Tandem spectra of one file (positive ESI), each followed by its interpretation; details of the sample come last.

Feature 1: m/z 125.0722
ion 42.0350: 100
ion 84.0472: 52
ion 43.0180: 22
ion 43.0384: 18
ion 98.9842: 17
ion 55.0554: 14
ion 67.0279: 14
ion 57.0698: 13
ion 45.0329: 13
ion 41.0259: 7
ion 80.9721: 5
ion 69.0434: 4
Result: By mass alone: 57.0698 C4H9+, 45.0329 C2H5O+, 43.0180 C2H3O+. Retention time: 48.4 min.

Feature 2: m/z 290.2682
ion 242.2469: 100 = C15H32NO+ (CH4O2 lost)
ion 290.2675: 72 = C16H36NO3+ (precursor)
ion 122.0808: 31 = C4H12NO3+
ion 74.0603: 25 = C3H8NO+
ion 58.0653: 23 = C3H8N+
ion 56.0495: 20 = C3H6N+
ion 71.0861: 19 = C5H11+
ion 86.0623: 14
ion 158.0912: 12
ion 146.0813: 10
ion 272.2582: 10 = C16H34NO2+ (H2O lost)
ion 228.2281: 9
ion 88.0749: 8 = C4H10NO+
ion 229.1394: 7
Result: [M+H]+ of C16H35NO3; a weak lead is N,N-bis(2-hydroxyethyl)dodecan-1-amine oxide, CCCCCCCCCCCC[N+]([O-])(CCO)CCO or something close to it. (p = 0.53). Retention time: 48.4 min.
Structure candidates for C16H35NO3 [M+H]+, most likely first: N,N-bis(2-hydroxyethyl)dodecan-1-amine oxide, CCCCCCCCCCCC[N+]([O-])(CCO)CCO, p=0.53 | none of these, p=0.47

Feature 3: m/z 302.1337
ion 170.0917: 100 = C7H12N3O2+
ion 126.1020: 13 = C6H12N3+
ion 109.0739: 9
ion 284.2994: 8
ion 57.0331: 7 = C3H5O+
ion 99.0924: 6 = C5H11N2+
ion 84.0805: 6 = C5H10N+
ion 186.0099: 6
ion 199.0135: 6
ion 88.0751: 5 = C4H10NO+
ion 128.0033: 5
ion 70.0641: 4 = C4H8N+
ion 73.0285: 4 = C3H5O2+
ion 183.9903: 4
Result: Ion formula probably C12H20N3O6+. A better scan would help confirm this. (p = 0.63). Retention time: 48.4 min.
Structure candidates, most likely first: C[n+]1cc(CC(N)C(=O)O)n(C2OC(CO)C(O)C2O)c1 as [M]+, p=0.08 | Cn1cncc1CC(NC1OC(CO)C(O)C1O)C(=O)O as [M+H]+ (in silico), p=0.06 | none of these, p=0.86

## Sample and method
Source: Homo sapiens
MS platform: 6545 Q-TOF LC/MS
This injection: dose: 15 uL injection
Title: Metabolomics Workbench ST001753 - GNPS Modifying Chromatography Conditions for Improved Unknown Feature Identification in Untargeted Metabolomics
